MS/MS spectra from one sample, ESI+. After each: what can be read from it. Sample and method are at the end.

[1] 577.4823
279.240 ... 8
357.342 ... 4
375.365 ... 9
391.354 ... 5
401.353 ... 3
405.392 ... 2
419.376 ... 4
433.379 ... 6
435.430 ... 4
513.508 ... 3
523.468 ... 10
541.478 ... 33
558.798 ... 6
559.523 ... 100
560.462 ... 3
The ion is C36H65O5+. A better scan would help confirm this. Much of the strong signal is not assigned to this ion. RT 510 s.

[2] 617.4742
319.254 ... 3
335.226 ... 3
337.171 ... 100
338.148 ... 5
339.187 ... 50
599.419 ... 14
Best ion formula, uncertain: C36H66NaO6+. A better scan would help confirm this. RT 514 s.

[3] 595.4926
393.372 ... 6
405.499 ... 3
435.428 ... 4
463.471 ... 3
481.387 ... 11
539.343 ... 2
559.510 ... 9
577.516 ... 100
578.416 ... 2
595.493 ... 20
Best ion formula, uncertain: C36H67O6+. A better scan would help confirm this. Much of the strong signal is not assigned to this ion. RT 516 s.

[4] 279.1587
93.069 ... 3
95.085 ... 42 (C7H11+)
97.101 ... 3
107.086 ... 5 (C8H11+)
109.101 ... 28 (C8H13+)
121.101 ... 7 (C9H13+)
123.117 ... 24 (C9H15+)
127.111 ... 4 (C8H15O+)
131.086 ... 3
133.102 ... 4
135.117 ... 10 (C10H15+)
137.096 ... 3
137.133 ... 21 (C10H17+)
147.117 ... 4 (C11H15+)
149.023 ... 100 (C8H5O3+)
149.133 ... 9 (C11H17+)
151.148 ... 10 (C11H19+)
153.128 ... 3
159.117 ... 3
161.132 ... 4 (C12H17+)
163.111 ... 3
163.147 ... 6 (C12H19+)
165.164 ... 3
167.108 ... 3
173.132 ... 12 (C13H17+)
177.127 ... 7 (C12H17O+)
177.162 ... 3
181.123 ... 5 (C11H17O2+ (C5H6O2 lost))
187.149 ... 5 (C14H19+ (C2H4O4 lost))
191.143 ... 6 (C13H19O+ (C3H4O3 lost))
195.138 ... 8 (C12H19O2+ (C4H4O2 lost))
209.154 ... 10 (C13H21O2+ (C3H2O2 lost))
223.170 ... 6 (C14H23O2+ (C2O2 lost))
243.211 ... 7
261.221 ... 16
262.183 ... 3
Ion C16H23O4+, likely [M+H]+ of C16H22O4; structure open. A better scan would help confirm this. (p = 0.88). RT 519 s.
Chance of each structure for C16H22O4 [M+H]+: 0.07 Dibutyl phthalate, CCCCOC(=O)c1ccccc1C(=O)OCCCC; 0.04 Diisobutyl phthalate, CC(C)COC(=O)c1ccccc1C(=O)OCC(C)C; 0.89 none of these

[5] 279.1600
95.085 ... 38 (C7H11+)
107.086 ... 3
109.101 ... 29 (C8H13+)
121.101 ... 5 (C9H13+)
123.117 ... 23 (C9H15+)
127.111 ... 4
133.100 ... 3
135.117 ... 10 (C10H15+)
137.132 ... 29 (C10H17+)
145.100 ... 3
147.117 ... 5 (C11H15+)
149.023 ... 100 (C8H5O3+)
149.132 ... 4 (C11H17+)
151.148 ... 12 (C11H19+)
159.117 ... 3
161.132 ... 4
163.111 ... 4
163.148 ... 4
173.132 ... 9 (C13H17+)
177.127 ... 5 (C12H17O+)
181.123 ... 5 (C11H17O2+ (C5H6O2 lost))
187.148 ... 4 (C14H19+ (C2H4O4 lost))
191.142 ... 4 (C13H19O+ (C3H4O3 lost))
195.138 ... 8 (C12H19O2+ (C4H4O2 lost))
209.154 ... 9 (C13H21O2+ (C3H2O2 lost))
223.170 ... 6 (C14H23O2+ (C2O2 lost))
243.210 ... 7
252.277 ... 2
261.221 ... 20
262.179 ... 2
Ion C16H23O4+, likely [M+H]+ of C16H22O4; structure open. Likely class: Benzene and substituted derivatives. (p = 0.98). RT 527 s.
Chance of each structure for C16H22O4 [M+H]+: 0.30 Dibutyl phthalate, CCCCOC(=O)c1ccccc1C(=O)OCCCC; 0.10 Diisobutyl phthalate, CC(C)COC(=O)c1ccccc1C(=O)OCC(C)C; 0.04 MEHP, CCCCC(CC)COC(=O)c1ccccc1C(=O)O; 0.56 none of these

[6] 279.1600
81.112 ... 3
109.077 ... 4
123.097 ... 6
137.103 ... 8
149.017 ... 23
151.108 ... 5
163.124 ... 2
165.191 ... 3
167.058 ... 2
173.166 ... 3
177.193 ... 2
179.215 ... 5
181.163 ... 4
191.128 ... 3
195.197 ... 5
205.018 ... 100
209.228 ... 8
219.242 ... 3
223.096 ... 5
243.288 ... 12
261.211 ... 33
Best ion formula, uncertain: C16H23O4+. A better scan would help confirm this. Much of the strong signal is not assigned to this ion. RT 528 s.

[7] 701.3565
184.073 ... 5
189.031 ... 15 (C7H10O4P+)
241.062 ... 20 (C11H14O4P+)
245.094 ... 38 (C11H18O4P+)
297.124 ... 2
301.157 ... 3
345.146 ... 2
401.208 ... 100 (C20H34O6P+)
Best ion formula, uncertain: C35H59O10P2+. (p = 0.75). RT 528 s.

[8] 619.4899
337.235 ... 3 (C18H34NaO4+)
338.239 ... 2
339.250 ... 46 (C18H36NaO4+)
340.254 ... 1
619.491 ... 100 (C36H68NaO6+ precursor)
Best ion formula, uncertain: C36H68NaO6+. (p = 0.61). RT 531 s.

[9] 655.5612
104.992 ... 9
301.212 ... 100 (C15H29N2O4+)
373.166 ... 4
375.182 ... 12
377.198 ... 9
573.416 ... 9
637.412 ... 3
Best ion formula, uncertain: C38H75N2O6+. A better scan would help confirm this. (p = 0.78). RT 535 s.

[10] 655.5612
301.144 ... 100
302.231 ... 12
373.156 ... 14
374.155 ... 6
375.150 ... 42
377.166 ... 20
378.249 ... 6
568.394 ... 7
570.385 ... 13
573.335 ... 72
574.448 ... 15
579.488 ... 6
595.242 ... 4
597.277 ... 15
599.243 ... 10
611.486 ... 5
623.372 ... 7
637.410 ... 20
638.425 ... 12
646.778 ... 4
Best ion formula, uncertain: C38H75N2O6+. A better scan would help confirm this. RT 536 s.

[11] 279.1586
93.070 ... 2
95.085 ... 31 (C7H11+)
107.085 ... 5 (C8H11+)
109.101 ... 19 (C8H13+)
119.086 ... 2
121.101 ... 7 (C9H13+)
123.117 ... 16 (C9H15+)
125.094 ... 2
127.113 ... 3
131.086 ... 3
133.101 ... 4
135.117 ... 9 (C10H15+)
137.096 ... 3
137.132 ... 17 (C10H17+)
147.117 ... 4
149.023 ... 100 (C8H5O3+)
149.133 ... 6 (C11H17+)
151.148 ... 7 (C11H19+)
159.117 ... 3
161.133 ... 2
163.110 ... 3
163.146 ... 3
173.133 ... 7 (C13H17+)
177.127 ... 4 (C12H17O+)
181.123 ... 2
191.143 ... 3
195.138 ... 7 (C12H19O2+ (C4H4O2 lost))
205.159 ... 2
209.153 ... 6 (C13H21O2+ (C3H2O2 lost))
223.170 ... 6 (C14H23O2+ (C2O2 lost))
243.213 ... 7
261.221 ... 20
262.179 ... 3
Ion C16H23O4+, likely [M+H]+ of C16H22O4; structure open. Likely class: Benzene and substituted derivatives. (p = 0.98). RT 541 s.
Chance of each structure for C16H22O4 [M+H]+: 0.30 Dibutyl phthalate, CCCCOC(=O)c1ccccc1C(=O)OCCCC; 0.10 Diisobutyl phthalate, CC(C)COC(=O)c1ccccc1C(=O)OCC(C)C; 0.04 MEHP, CCCCC(CC)COC(=O)c1ccccc1C(=O)O; 0.56 none of these

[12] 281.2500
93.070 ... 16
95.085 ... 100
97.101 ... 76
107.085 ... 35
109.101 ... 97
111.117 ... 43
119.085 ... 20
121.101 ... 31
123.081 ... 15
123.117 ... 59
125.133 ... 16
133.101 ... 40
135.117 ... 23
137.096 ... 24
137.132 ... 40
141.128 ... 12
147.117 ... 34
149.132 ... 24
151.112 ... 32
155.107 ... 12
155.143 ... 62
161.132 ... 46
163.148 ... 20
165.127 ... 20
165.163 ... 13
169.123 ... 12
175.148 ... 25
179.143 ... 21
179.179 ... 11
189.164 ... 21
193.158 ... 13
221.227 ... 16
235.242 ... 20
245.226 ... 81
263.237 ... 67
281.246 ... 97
Formula: undetermined. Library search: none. RT 542 s.

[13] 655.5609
92.030 ... 4
104.992 ... 11
112.871 ... 4
124.975 ... 4
234.988 ... 4
265.934 ... 5
298.266 ... 4
300.307 ... 3
301.211 ... 100 (C15H29N2O4+)
375.184 ... 10
377.201 ... 5
377.240 ... 6
486.303 ... 4
529.961 ... 4
557.702 ... 4
573.417 ... 6
581.147 ... 4
645.476 ... 4
Best ion formula, uncertain: C38H75N2O6+. A better scan would help confirm this. (p = 0.74). RT 545 s.

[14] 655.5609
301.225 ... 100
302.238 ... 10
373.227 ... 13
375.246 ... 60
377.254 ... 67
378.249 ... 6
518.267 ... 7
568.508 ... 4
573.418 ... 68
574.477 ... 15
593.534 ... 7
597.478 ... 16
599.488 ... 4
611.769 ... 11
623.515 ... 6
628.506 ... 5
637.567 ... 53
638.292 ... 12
Best ion formula, uncertain: C38H75N2O6+. A better scan would help confirm this. RT 546 s.

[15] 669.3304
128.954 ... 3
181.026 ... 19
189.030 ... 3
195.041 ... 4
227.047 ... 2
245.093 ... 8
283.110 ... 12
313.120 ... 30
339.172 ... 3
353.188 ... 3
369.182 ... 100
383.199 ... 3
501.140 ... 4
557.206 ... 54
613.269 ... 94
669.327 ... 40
Losses from the precursor: C4H8 to 613.269. Candidate ion formulas, none certain: C41H46N2NaO5+ (score 0.15, explains 95%). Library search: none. RT 546 s.

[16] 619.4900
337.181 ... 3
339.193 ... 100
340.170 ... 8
Best ion formula, uncertain: C36H68NaO6+. A better scan would help confirm this. (p = 0.73). RT 550 s.

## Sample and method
Species: Homo sapiens
Instrument: LTQ Velos ETD
Study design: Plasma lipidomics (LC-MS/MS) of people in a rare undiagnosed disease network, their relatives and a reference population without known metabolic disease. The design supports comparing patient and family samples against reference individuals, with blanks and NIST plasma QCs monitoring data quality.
This injection: method: LC-MS/MS lipidomics positive mode; material: blood plasma; clinical group: undiagnosed disease network participant (proband or relative)
Project: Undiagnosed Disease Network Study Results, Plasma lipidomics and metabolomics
